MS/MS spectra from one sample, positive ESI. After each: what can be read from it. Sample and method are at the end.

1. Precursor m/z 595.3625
m/z 57.071 | rel 8 | label C4H9+
m/z 79.055 | rel 27 | label C6H7+
m/z 91.055 | rel 21 | label C7H7+
m/z 93.070 | rel 54 | label C7H9+
m/z 107.086 | rel 38 | label C8H11+
m/z 135.117 | rel 38 | label C10H15+
m/z 137.060 | rel 8 | label C8H9O2+
m/z 153.055 | rel 32 | label C8H9O3+
m/z 165.055 | rel 9 | label C9H9O3+
m/z 169.050 | rel 22 | label C8H9O4+
m/z 207.102 | rel 8 | label C12H15O3+
m/z 211.096 | rel 14 | label C11H15O4+
m/z 225.112 | rel 100 | label C12H17O4+
m/z 237.113 | rel 9 | label C13H17O4+
m/z 237.148 | rel 11 | label C14H21O3+
m/z 275.164 | rel 23 | label C17H23O3+
m/z 443.243 | rel 16 | label C26H35O6+
m/z 595.360 | rel 12 | label C36H51O7+ (precursor)
ID: Tentative composition C36H51O7+. Likely class: Macrolides and analogues. (p = 0.71). Energy setting: 27.5.
Chance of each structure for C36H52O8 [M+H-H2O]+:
  Nemadectin, CC1=CCC2CC(CC3(CC(O)C(C)C(C(C)=CC(C)C)O3)O2)OC(=O)C2C=C(C)C(O)C3OCC(=CC=CC(C)C1)C23O: 30%
  something else: 70%

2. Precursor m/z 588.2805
m/z 61.029 | rel 5 | label C2H5O2+
m/z 67.055 | rel 3
m/z 79.055 | rel 3
m/z 81.071 | rel 4
m/z 91.055 | rel 4 | label C7H7+
m/z 93.071 | rel 3
m/z 105.070 | rel 3
m/z 123.044 | rel 4
m/z 137.060 | rel 5 | label C8H9O2+
m/z 149.060 | rel 3
m/z 151.039 | rel 4 | label C8H7O3+
m/z 151.076 | rel 2
m/z 167.070 | rel 100 | label C9H11O3+
m/z 168.075 | rel 3
m/z 209.081 | rel 3
m/z 227.091 | rel 23 | label C11H15O5+
m/z 325.144 | rel 4
m/z 326.152 | rel 7
ID: Tentative composition C31H42NO10+. (p = 0.63). Energy setting: 27.5.

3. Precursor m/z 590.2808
m/z 69.091 | rel 4
m/z 81.034 | rel 4
m/z 81.071 | rel 4 | label C6H9+
m/z 93.070 | rel 6 | label C7H9+
m/z 95.086 | rel 4
m/z 105.070 | rel 4 | label C8H9+
m/z 107.086 | rel 6 | label C8H11+
m/z 109.029 | rel 4
m/z 121.065 | rel 4
m/z 121.102 | rel 4 | label C9H13+
m/z 123.044 | rel 7 | label C7H7O2+
m/z 145.101 | rel 4
m/z 163.112 | rel 5 | label C11H15O+
m/z 167.070 | rel 100 | label C9H11O3+
m/z 169.086 | rel 6 | label C9H13O3+
m/z 227.128 | rel 6 | label C12H19O4+
m/z 235.133 | rel 4 | label C14H19O3+
m/z 253.143 | rel 4 | label C14H21O4+
ID: Ion C27H44NO13+, likely [M+NH4]+ of C27H40O13; structure open. (p = 0.79). Energy setting: 27.5.
Chance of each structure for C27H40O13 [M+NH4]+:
  C=CC(C)(O)CCC=C(C)C(=O)OCC1OC(OCC(O)C(O)c2cc(OC)c(O)c(OC)c2)C(O)C(O)C1O: 16%
  COC(=O)C1=COC(OC2OC(CO)C(O)C(O)C2O)C2C(C)CC(OC(=O)C(C)=CCCC(C)=CCO)C12O: 12%
  something else: 72%

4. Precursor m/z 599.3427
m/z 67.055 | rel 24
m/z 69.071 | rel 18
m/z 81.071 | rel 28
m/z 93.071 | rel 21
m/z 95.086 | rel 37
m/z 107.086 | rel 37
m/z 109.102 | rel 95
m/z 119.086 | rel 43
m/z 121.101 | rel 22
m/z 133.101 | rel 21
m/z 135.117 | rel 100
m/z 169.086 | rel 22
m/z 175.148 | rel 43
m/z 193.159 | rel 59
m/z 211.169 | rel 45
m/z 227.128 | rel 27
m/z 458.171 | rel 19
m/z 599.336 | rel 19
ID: Tentative formulas, best first: C31H51O11+, score 0.72. Assuming C31H51O11+: fragments: 227.128 C12H19O4+, 211.169 C13H23O2+, 193.159 C13H21O+, 175.148 C13H19+, 169.086 C9H13O3+, 135.117 C10H15+, 133.101 C10H13+, 121.101 C9H13+, 119.086 C9H11+, 109.102 C8H13+, 107.086 C8H11+, 95.086 C7H11+, 93.071 C7H9+, 81.071 C6H9+, 69.071 C5H9+, 67.055 C5H7+. Energy setting: 27.5.

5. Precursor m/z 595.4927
m/z 55.055 | rel 34 | label C4H7+
m/z 67.055 | rel 92 | label C5H7+
m/z 69.071 | rel 42 | label C5H9+
m/z 79.055 | rel 45 | label C6H7+
m/z 81.071 | rel 100 | label C6H9+
m/z 83.086 | rel 23 | label C6H11+
m/z 91.055 | rel 28 | label C7H7+
m/z 93.070 | rel 58 | label C7H9+
m/z 95.086 | rel 93 | label C7H11+
m/z 107.086 | rel 43 | label C8H11+
m/z 109.102 | rel 47 | label C8H13+
m/z 119.086 | rel 19 | label C9H11+
m/z 121.101 | rel 33 | label C9H13+
m/z 135.117 | rel 27 | label C10H15+
m/z 225.112 | rel 22 | label C12H17O4+
m/z 261.221 | rel 25 | label C18H29O+
m/z 279.232 | rel 67 | label C18H31O2+
m/z 297.243 | rel 18 | label C18H33O3+
ID: Tentative composition C36H67O6+. Energy setting: 27.5.

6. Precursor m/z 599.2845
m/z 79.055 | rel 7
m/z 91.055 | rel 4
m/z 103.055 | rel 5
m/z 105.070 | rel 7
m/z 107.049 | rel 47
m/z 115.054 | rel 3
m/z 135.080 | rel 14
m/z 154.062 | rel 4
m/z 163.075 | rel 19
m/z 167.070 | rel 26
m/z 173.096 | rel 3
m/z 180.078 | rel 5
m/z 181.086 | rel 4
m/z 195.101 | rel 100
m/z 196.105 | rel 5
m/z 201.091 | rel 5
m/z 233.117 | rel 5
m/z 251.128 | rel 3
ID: Tentative formulas, best first: C33H43O10+, score 0.87. The first would be C33H42O10 as [M+H]+. Assuming C33H43O10+: assigned ions: 233.117 C14H17O3+, 201.091 C13H13O2+, 195.101 C11H15O3+, 167.070 C9H11O3+, 163.075 C10H11O2+, 135.080 C9H11O+, 107.049 C7H7O+, 105.070 C8H9+, 103.055 C8H7+, 91.055 C7H7+, 79.055 C6H7+. Energy setting: 27.5.

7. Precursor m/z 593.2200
m/z 95.011 | rel 1 | label C3H4NaO2+
m/z 105.070 | rel 1 | label C8H9+
m/z 113.021 | rel 1 | label C3H6NaO3+
m/z 123.045 | rel 1 | label C7H7O2+
m/z 133.065 | rel 1 | label C9H9O+
m/z 137.059 | rel 2 | label C8H9O2+
m/z 139.039 | rel 1 | label C7H7O3+
m/z 185.043 | rel 2 | label C6H10NaO5+
m/z 189.053 | rel 1 | label C9H10NaO3+
m/z 193.085 | rel 2 | label C11H13O3+
m/z 201.037 | rel 2 | label C6H10NaO6+
m/z 203.052 | rel 12 | label C6H12NaO6+
m/z 219.063 | rel 2 | label C10H12NaO4+
m/z 234.086 | rel 11 | label C11H15NaO4+•
m/z 235.094 | rel 2 | label C11H16NaO4+
m/z 383.146 | rel 7 | label C20H24NaO6+
m/z 413.158 | rel 1 | label C21H26NaO7+
m/z 593.220 | rel 100 | label C27H38NaO13+ (precursor)
ID: Tentatively Rourinoside, COc1cc(C(OC2OC(CO)C(O)C(O)C2O)C(CO)Oc2c(OC)cc(CCCO)cc2OC)ccc1O or a related isomer (C27H38O13, [M+Na]+). Likely class: Lignan glycosides. (p = 0.52). Energy setting: 27.5.
Chance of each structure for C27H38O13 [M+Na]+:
  Rourinoside, COc1cc(C(OC2OC(CO)C(O)C(O)C2O)C(CO)Oc2c(OC)cc(CCCO)cc2OC)ccc1O: 52%
  something else: 48%

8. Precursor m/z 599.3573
m/z 69.071 | rel 10 | label C5H9+
m/z 79.055 | rel 28 | label C6H7+
m/z 91.055 | rel 20 | label C7H7+
m/z 93.070 | rel 55 | label C7H9+
m/z 105.070 | rel 10 | label C8H9+
m/z 107.086 | rel 50 | label C8H11+
m/z 109.101 | rel 11 | label C8H13+
m/z 113.060 | rel 12 | label C6H9O2+
m/z 135.117 | rel 47 | label C10H15+
m/z 153.055 | rel 25 | label C8H9O3+
m/z 165.091 | rel 16 | label C10H13O2+
m/z 193.086 | rel 47 | label C11H13O3+
m/z 211.096 | rel 100 | label C11H15O4+
m/z 237.148 | rel 14 | label C14H21O3+
m/z 275.164 | rel 19 | label C17H23O3+
m/z 345.206 | rel 10 | label C21H29O4+
m/z 429.226 | rel 20 | label C25H33O6+
m/z 581.342 | rel 12
ID: Tentative composition C35H51O8+. (p = 0.81). Energy setting: 27.5.
Chance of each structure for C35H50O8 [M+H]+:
  Nemadectin gamma, CC=C(C)C1OC2(CC3CC(CC=C(C)CC(C)C=CC=C4COC5C(OC)C(C)=CC(C(=O)O3)C45O)O2)CC(O)C1C: 19%
  CC=C(C)C1OC2(CC3CC(CC=C(C)CC(C)C=CC=C4COC5C(OC)C(C)=CC(C(=O)O3)C45O)O2)C(O)CC1C: 15%
  CC=C(C)C1OC2(CC3CC(CC=C(C)CC(C)C=CC=C4C(C)OC5C(O)C(C)=CC(C(=O)O3)C45O)O2)C(O)CC1C: 4%
  CC1=CCC2CC(CC3(O2)OC(C=CC(C)C)C(C)CC3O)OC(=O)C2C=C(C)C(O)C3OCC(=CC=CC(C)C1)C23O: 3%
  something else: 59%

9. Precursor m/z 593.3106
m/z 67.055 | rel 16 | label C5H7+
m/z 79.055 | rel 15 | label C6H7+
m/z 91.055 | rel 47 | label C7H7+
m/z 93.070 | rel 16 | label C7H9+
m/z 97.065 | rel 12 | label C6H9O+
m/z 105.070 | rel 100 | label C8H9+
m/z 117.070 | rel 27 | label C9H9+
m/z 131.086 | rel 12 | label C10H11+
m/z 133.101 | rel 65 | label C10H13+
m/z 139.112 | rel 16 | label C9H15O+
m/z 179.070 | rel 14 | label C10H11O3+
m/z 197.080 | rel 22
m/z 197.096 | rel 33 | label C14H13O+
m/z 235.132 | rel 14 | label C14H19O3+
m/z 237.148 | rel 45 | label C14H21O3+
m/z 309.149 | rel 32 | label C20H21O3+
m/z 425.196 | rel 51 | label C25H29O6+
m/z 533.254 | rel 28 | label C32H37O7+
ID: Tentative composition C35H45O8+. (p = 0.81). Energy setting: 27.5.

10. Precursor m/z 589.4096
m/z 55.055 | rel 3
m/z 57.071 | rel 2
m/z 67.055 | rel 5 | label C5H7+
m/z 69.071 | rel 4
m/z 69.094 | rel 5
m/z 71.086 | rel 3
m/z 79.055 | rel 2
m/z 81.071 | rel 5 | label C6H9+
m/z 89.039 | rel 5 | label C7H5+
m/z 93.070 | rel 3
m/z 95.086 | rel 4 | label C7H11+
m/z 117.034 | rel 17 | label C8H5O+
m/z 145.028 | rel 40 | label C9H5O2+
m/z 149.060 | rel 4 | label C9H9O2+
m/z 177.055 | rel 100 | label C10H9O3+
m/z 178.058 | rel 2
m/z 277.216 | rel 3
m/z 589.402 | rel 3
ID: Tentative composition C35H57O7+. (p = 0.80). Energy setting: 27.5.

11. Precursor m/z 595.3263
m/z 69.034 | rel 54 | label C4H5O+
m/z 79.055 | rel 16 | label C6H7+
m/z 91.055 | rel 18 | label C7H7+
m/z 93.070 | rel 31 | label C7H9+
m/z 121.065 | rel 24 | label C8H9O+
m/z 121.102 | rel 16 | label C9H13+
m/z 131.086 | rel 14 | label C10H11+
m/z 149.096 | rel 72 | label C10H13O+
m/z 165.091 | rel 13 | label C10H13O2+
m/z 193.086 | rel 39 | label C11H13O3+
m/z 205.086 | rel 20 | label C12H13O3+
m/z 211.096 | rel 100 | label C11H15O4+
m/z 237.148 | rel 15 | label C14H21O3+
m/z 289.143 | rel 17 | label C17H21O4+
m/z 341.174 | rel 15 | label C21H25O4+
m/z 359.185 | rel 22 | label C21H27O5+
m/z 429.227 | rel 27 | label C25H33O6+
m/z 595.323 | rel 33 | label C35H47O8+ (precursor)
ID: Tentative composition C35H47O8+. (p = 0.84). Energy setting: 27.5.

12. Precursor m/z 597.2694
m/z 79.055 | rel 9 | label C6H7+
m/z 91.055 | rel 16 | label C7H7+
m/z 93.070 | rel 10 | label C7H9+
m/z 103.055 | rel 12 | label C8H7+
m/z 105.070 | rel 20 | label C8H9+
m/z 107.050 | rel 17 | label C7H7O+
m/z 121.065 | rel 13 | label C8H9O+
m/z 133.065 | rel 17 | label C9H9O+
m/z 135.080 | rel 12 | label C9H11O+
m/z 163.075 | rel 12 | label C10H11O2+
m/z 167.070 | rel 73 | label C9H11O3+
m/z 181.050 | rel 10 | label C9H9O4+
m/z 181.086 | rel 83 | label C10H13O3+
m/z 192.078 | rel 21 | label C11H12O3+•
m/z 193.086 | rel 100 | label C11H13O3+
m/z 195.102 | rel 32 | label C11H15O3+
m/z 209.081 | rel 11 | label C11H13O4+
m/z 221.117 | rel 21 | label C13H17O3+
ID: Tentative composition C33H41O10+. (p = 0.86). Energy setting: 27.5.

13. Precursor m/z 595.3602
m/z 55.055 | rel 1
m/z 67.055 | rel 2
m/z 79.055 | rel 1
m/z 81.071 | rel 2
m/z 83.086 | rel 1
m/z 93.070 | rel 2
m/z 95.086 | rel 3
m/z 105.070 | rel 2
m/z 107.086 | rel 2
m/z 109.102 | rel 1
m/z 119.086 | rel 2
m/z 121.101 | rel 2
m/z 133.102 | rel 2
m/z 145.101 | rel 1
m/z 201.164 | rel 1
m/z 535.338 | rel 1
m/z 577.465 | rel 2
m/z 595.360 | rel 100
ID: Fragments with one fitting formula: 145.101 C11H13+, 133.102 C10H13+, 121.101 C9H13+, 119.086 C9H11+, 109.102 C8H13+, 107.086 C8H11+, 105.070 C8H9+, 95.086 C7H11+, 93.070 C7H9+, 83.086 C6H11+, 79.055 C6H7+. Energy setting: 27.5.

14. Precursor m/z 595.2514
m/z 167.070 | rel 3 | label C9H11O3+
m/z 181.050 | rel 4 | label C9H9O4+
m/z 189.052 | rel 27 | label C9H10NaO3+
m/z 203.068 | rel 7 | label C10H12NaO3+
m/z 204.075 | rel 3
m/z 217.084 | rel 7 | label C11H14NaO3+
m/z 241.086 | rel 5 | label C15H13O3+
m/z 269.081 | rel 2 | label C16H13O4+
m/z 271.060 | rel 3 | label C15H11O5+
m/z 285.076 | rel 2 | label C16H13O5+
m/z 286.082 | rel 3
m/z 301.106 | rel 2
m/z 329.102 | rel 19 | label C18H17O6+
m/z 383.145 | rel 2
m/z 397.163 | rel 4 | label C21H26NaO6+
m/z 399.140 | rel 2
m/z 414.165 | rel 7 | label C21H27NaO7+•
m/z 595.251 | rel 100 | label C31H40NaO10+ (precursor)
ID: Tentative composition C31H40NaO10+. (p = 0.77). Energy setting: 27.5.

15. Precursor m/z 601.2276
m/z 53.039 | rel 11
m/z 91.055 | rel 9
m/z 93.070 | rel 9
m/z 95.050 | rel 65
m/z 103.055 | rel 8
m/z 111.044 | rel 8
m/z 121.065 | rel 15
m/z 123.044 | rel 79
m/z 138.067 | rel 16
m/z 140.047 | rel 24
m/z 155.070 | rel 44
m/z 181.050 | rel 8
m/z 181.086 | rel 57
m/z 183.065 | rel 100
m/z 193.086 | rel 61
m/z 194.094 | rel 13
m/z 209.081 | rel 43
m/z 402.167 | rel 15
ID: Tentative formulas, best first: C31H37O12+, score 0.90. The first would be C31H36O12 as [M+H]+. Assuming C31H37O12+: main product ions: 209.081 C11H13O4+, 193.086 C11H13O3+, 183.065 C9H11O4+, 181.086 C10H13O3+, 181.050 C9H9O4+, 155.070 C8H11O3+, 123.044 C7H7O2+, 121.065 C8H9O+, 111.044 C6H7O2+, 103.055 C8H7+, 95.050 C6H7O+, 93.070 C7H9+, 91.055 C7H7+, 53.039 C4H5+. Energy setting: 27.5.

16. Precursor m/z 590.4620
m/z 57.071 | rel 35 | label C4H9+
m/z 67.055 | rel 54 | label C5H7+
m/z 71.086 | rel 28 | label C5H11+
m/z 79.055 | rel 24 | label C6H7+
m/z 81.034 | rel 39 | label C5H5O+
m/z 81.071 | rel 43 | label C6H9+
m/z 91.055 | rel 35 | label C7H7+
m/z 93.070 | rel 23 | label C7H9+
m/z 95.086 | rel 39 | label C7H11+
m/z 105.070 | rel 30 | label C8H9+
m/z 117.034 | rel 25 | label C8H5O+
m/z 145.028 | rel 40 | label C9H5O2+
m/z 177.054 | rel 100 | label C10H9O3+
m/z 178.058 | rel 36
m/z 267.159 | rel 36 | label C15H23O4+
m/z 313.273 | rel 56 | label C19H37O3+
m/z 314.277 | rel 31
m/z 505.386 | rel 29
ID: Ion C32H64NO8+, likely [M+NH4]+ of C32H60O8; structure open. (p = 0.88). Energy setting: 27.5.

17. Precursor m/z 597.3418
m/z 55.055 | rel 6 | label C4H7+
m/z 67.055 | rel 5 | label C5H7+
m/z 79.055 | rel 13 | label C6H7+
m/z 81.071 | rel 11 | label C6H9+
m/z 91.055 | rel 46 | label C7H7+
m/z 93.070 | rel 9 | label C7H9+
m/z 105.070 | rel 100 | label C8H9+
m/z 131.086 | rel 6 | label C10H11+
m/z 133.101 | rel 63 | label C10H13+
m/z 153.055 | rel 9 | label C8H9O3+
m/z 165.091 | rel 8 | label C10H13O2+
m/z 193.086 | rel 19 | label C11H13O3+
m/z 211.096 | rel 25 | label C11H15O4+
m/z 237.148 | rel 8 | label C14H21O3+
m/z 273.148 | rel 7 | label C17H21O3+
m/z 343.190 | rel 11 | label C21H27O4+
m/z 579.331 | rel 16 | label C35H47O7+
m/z 597.341 | rel 8 | label C35H49O8+ (precursor)
ID: Tentative composition C35H49O8+. (p = 0.79). Energy setting: 27.5.

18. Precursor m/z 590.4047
m/z 81.071 | rel 35 | label C6H9+
m/z 93.070 | rel 39 | label C7H9+
m/z 95.086 | rel 53 | label C7H11+
m/z 105.070 | rel 51 | label C8H9+
m/z 107.086 | rel 59 | label C8H11+
m/z 109.102 | rel 29 | label C8H13+
m/z 119.086 | rel 65 | label C9H11+
m/z 121.101 | rel 34 | label C9H13+
m/z 133.101 | rel 46 | label C10H13+
m/z 145.101 | rel 45 | label C11H13+
m/z 147.117 | rel 37 | label C11H15+
m/z 159.117 | rel 49 | label C12H15+
m/z 161.133 | rel 41 | label C12H17+
m/z 187.148 | rel 30 | label C14H19+
m/z 189.164 | rel 43 | label C14H21+
m/z 201.164 | rel 47 | label C15H21+
m/z 407.332 | rel 35 | label C29H43O+
m/z 453.336 | rel 100 | label C30H45O3+
ID: Tentatively CC(=O)OCC1(C)C(O)C(OC(C)=O)CC2(C)C1CCC1(C)C2CC=C2C3C(C)C(C)CCC3(C(=O)O)CCC21C or a related isomer (C34H52O7, [M+NH4]+). Likely class: Prenol lipids. (p = 0.51). Energy setting: 27.5.

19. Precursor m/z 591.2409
m/z 137.060 | rel 1 | label C8H9O2+
m/z 153.019 | rel 1 | label C7H5O4+
m/z 185.042 | rel 1 | label C6H10NaO5+
m/z 189.052 | rel 5 | label C9H10NaO3+
m/z 201.038 | rel 1 | label C6H10NaO6+
m/z 234.086 | rel 1 | label C11H15NaO4+•
m/z 245.080 | rel 1
m/z 263.089 | rel 1 | label C12H16NaO5+
m/z 367.135 | rel 2
m/z 377.122 | rel 1 | label C17H22NaO8+
m/z 381.115 | rel 5 | label C16H22NaO9+
m/z 395.131 | rel 1 | label C17H24NaO9+
m/z 396.139 | rel 5 | label C17H25NaO9+•
m/z 397.145 | rel 2
m/z 471.183 | rel 4 | label C20H32NaO11+
m/z 591.241 | rel 100 | label C28H40NaO12+ (precursor)
ID: Tentative composition C28H40NaO12+. (p = 0.81). Energy setting: 27.5.
Chance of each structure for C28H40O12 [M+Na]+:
  COc1cc(CC(CO)C(COC2OC(C)C(O)C(O)C2O)Cc2cc(OC)c(O)c(OC)c2)cc(OC)c1O: 17%
  something else: 83%

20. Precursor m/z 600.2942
m/z 58.996 | rel 19 | label C2H3S+
m/z 67.055 | rel 10 | label C5H7+
m/z 76.022 | rel 81 | label C2H6NS+
m/z 79.055 | rel 8 | label C6H7+
m/z 81.071 | rel 11 | label C6H9+
m/z 84.045 | rel 13 | label C4H6NO+
m/z 93.070 | rel 9 | label C7H9+
m/z 105.070 | rel 10 | label C8H9+
m/z 116.017 | rel 22 | label C4H6NOS+
m/z 142.032 | rel 9 | label C6H8NOS+
m/z 144.011 | rel 13 | label C5H6NO2S+
m/z 162.022 | rel 44 | label C5H8NO3S+
m/z 179.048 | rel 100 | label C5H11N2O3S+
m/z 233.059 | rel 14 | label C8H13N2O4S+
m/z 275.200 | rel 32 | label C18H27O2+
m/z 293.211 | rel 20 | label C18H29O3+
m/z 308.091 | rel 29 | label C10H18N3O6S+
m/z 368.225 | rel 9 | label C20H34NO3S+
ID: Tentative composition C28H46N3O9S+. Likely class: Carboxylic acids and derivatives. (p = 0.86). Energy setting: 27.5.

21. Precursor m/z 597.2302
m/z 137.060 | rel 1 | label C8H9O2+
m/z 175.036 | rel 12 | label C8H8NaO3+
m/z 176.040 | rel 1
m/z 188.044 | rel 1 | label C9H9NaO3+•
m/z 202.061 | rel 1
m/z 204.076 | rel 2 | label C10H13NaO3+•
m/z 217.084 | rel 1 | label C11H14NaO3+
m/z 219.062 | rel 2 | label C10H12NaO4+
m/z 385.126 | rel 4 | label C19H22NaO7+
m/z 399.141 | rel 5 | label C20H24NaO7+
m/z 401.158 | rel 1 | label C20H26NaO7+
m/z 597.230 | rel 100 | label C30H38NaO11+ (precursor)
ID: Tentatively COc1cc(C(O)C(CO)Oc2ccc(C(O)C(CO)Oc3ccc(CCCO)cc3OC)cc2OC)ccc1O or a related isomer (C30H38O11, [M+Na]+). Likely class: Dibenzylbutane lignans. (p = 0.51). Energy setting: 27.5.
Chance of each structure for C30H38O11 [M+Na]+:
  COc1cc(C(O)C(CO)Oc2ccc(C(O)C(CO)Oc3ccc(CCCO)cc3OC)cc2OC)ccc1O: 33%
  something else: 67%

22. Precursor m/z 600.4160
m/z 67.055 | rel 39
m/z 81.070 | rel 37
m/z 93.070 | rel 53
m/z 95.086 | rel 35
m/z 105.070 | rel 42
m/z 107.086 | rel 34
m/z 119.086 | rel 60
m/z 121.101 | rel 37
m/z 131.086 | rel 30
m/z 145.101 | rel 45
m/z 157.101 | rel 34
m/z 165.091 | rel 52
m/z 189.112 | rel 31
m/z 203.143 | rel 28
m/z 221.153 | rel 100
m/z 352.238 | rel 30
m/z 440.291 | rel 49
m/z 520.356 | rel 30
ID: Fragments with one fitting formula: 157.101 C12H13+, 145.101 C11H13+, 131.086 C10H11+, 121.101 C9H13+, 119.086 C9H11+, 107.086 C8H11+, 105.070 C8H9+, 95.086 C7H11+, 93.070 C7H9+, 81.070 C6H9+. Energy setting: 27.5.

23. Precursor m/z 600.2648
m/z 79.055 | rel 8 | label C6H7+
m/z 107.050 | rel 20 | label C7H7O+
m/z 123.044 | rel 9 | label C7H7O2+
m/z 129.070 | rel 11 | label C10H9+
m/z 131.086 | rel 17 | label C10H11+
m/z 153.018 | rel 8 | label C7H5O4+
m/z 159.081 | rel 30 | label C11H11O+
m/z 167.070 | rel 100 | label C9H11O3+
m/z 170.073 | rel 9
m/z 181.086 | rel 8 | label C10H13O3+
m/z 187.075 | rel 47 | label C12H11O2+
m/z 204.078 | rel 41 | label C12H12O3+•
m/z 219.101 | rel 59 | label C13H15O3+
m/z 231.102 | rel 37 | label C14H15O3+
m/z 249.113 | rel 9 | label C14H17O4+
m/z 343.118 | rel 10
m/z 353.137 | rel 8
m/z 385.164 | rel 42
ID: Ion C28H42NO13+, likely [M+NH4]+ of C28H38O13; structure open. (p = 0.76). Energy setting: 27.5.

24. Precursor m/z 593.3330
m/z 58.066 | rel 29 | label C3H8N+
m/z 72.082 | rel 11 | label C4H10N+
m/z 86.061 | rel 4
m/z 101.060 | rel 3
m/z 119.073 | rel 6
m/z 120.081 | rel 5 | label C8H10N+
m/z 134.096 | rel 100 | label C9H12N+
m/z 135.100 | rel 3
m/z 172.133 | rel 5 | label C9H18NO2+
m/z 174.128 | rel 3
m/z 257.186 | rel 13 | label C13H25N2O3+
m/z 281.165 | rel 8 | label C18H21N2O+
m/z 285.181 | rel 8 | label C14H25N2O4+
m/z 309.159 | rel 9 | label C19H21N2O2+
m/z 343.202 | rel 7 | label C20H27N2O3+
m/z 361.212 | rel 8 | label C20H29N2O4+
m/z 446.265 | rel 8 | label C24H36N3O5+
m/z 593.331 | rel 7 | label C33H45N4O6+ (precursor)
ID: [M+H]+ of C33H44N4O6; probably Acremonamide, CC(C)C1NC(=O)C(C(C)C)OC(=O)C(C)N(C)C(=O)C(Cc2ccccc2)NC(=O)C(Cc2ccccc2)N(C)C1=O or a near isomer. Likely class: Peptidomimetics. (p = 0.74). Energy setting: 27.5.
Chance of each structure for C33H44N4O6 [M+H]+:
  Acremonamide, CC(C)C1NC(=O)C(C(C)C)OC(=O)C(C)N(C)C(=O)C(Cc2ccccc2)NC(=O)C(Cc2ccccc2)N(C)C1=O: 74%
  something else: 26%

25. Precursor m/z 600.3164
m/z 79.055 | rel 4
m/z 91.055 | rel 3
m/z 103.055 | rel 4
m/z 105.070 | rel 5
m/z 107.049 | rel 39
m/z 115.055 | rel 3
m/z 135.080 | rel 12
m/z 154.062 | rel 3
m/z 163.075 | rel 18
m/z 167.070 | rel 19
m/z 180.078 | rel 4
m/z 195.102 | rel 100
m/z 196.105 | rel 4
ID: Tentative formulas, best first: C33H46NO9+, score 0.83. Assuming C33H46NO9+: fragments: 195.102 C11H15O3+, 167.070 C9H11O3+, 163.075 C10H11O2+, 135.080 C9H11O+, 107.049 C7H7O+, 105.070 C8H9+, 79.055 C6H7+. Energy setting: 27.5.

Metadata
Study organism: Callistemon rigidus
Mass spectrometer: Q Exactive
Data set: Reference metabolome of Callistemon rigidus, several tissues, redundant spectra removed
